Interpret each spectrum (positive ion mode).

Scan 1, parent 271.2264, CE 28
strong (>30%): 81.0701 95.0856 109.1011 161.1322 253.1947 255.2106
Tentative composition C16H31O3+.
Possible structures for C16H30O3 [M+H]+ (probability): 11% Malyngolide, CCCCCCCCCC1(CO)CCC(C)C(=O)O1; 4% 6-[(1S)-1-hydroxyundecyl]oxan-2-one, CCCCCCCCCCC(O)C1CCCC(=O)O1; 85% other
Assigned peaks: 81.0701: C6H9+ (C10H22O3 lost); 95.0856: C7H11+ (C9H20O3 lost); 109.1011: C8H13+ (C8H18O3 lost)

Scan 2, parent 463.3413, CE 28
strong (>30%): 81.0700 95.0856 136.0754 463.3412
Tentative composition C28H47O5+.
Possible structures (probability): 30% Brassinolide, CC(C)C(C)C(O)C(O)C(C)C1CCC2C3COC(=O)C4CC(O)C(O)CC4(C)C3CCC12C as [M+H-H2O]+; 3% CCCC(C)C=CC(C)C1CCC2C1(C)CCC1C23OOC2(CC(O)CCC12C)C(O)C3O as [M+H]+; 67% other
Assigned peaks: 81.0700: C6H9+; 95.0856: C7H11+; 463.3412: C28H47O5+ precursor

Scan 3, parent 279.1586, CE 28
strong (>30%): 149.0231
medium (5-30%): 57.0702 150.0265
Tentatively Dibutyl phthalate, CCCCOC(=O)c1ccccc1C(=O)OCCCC or a related isomer (C16H22O4, [M+H]+). Class: Benzene and substituted derivatives.
Possible structures for C16H22O4 [M+H]+ (probability): 55% Dibutyl phthalate, CCCCOC(=O)c1ccccc1C(=O)OCCCC; 11% Diisobutyl phthalate, CC(C)COC(=O)c1ccccc1C(=O)OCC(C)C; 34% other
Assigned peaks: 57.0702: C4H9+; 149.0231: C8H5O3+ (C8H18O lost)
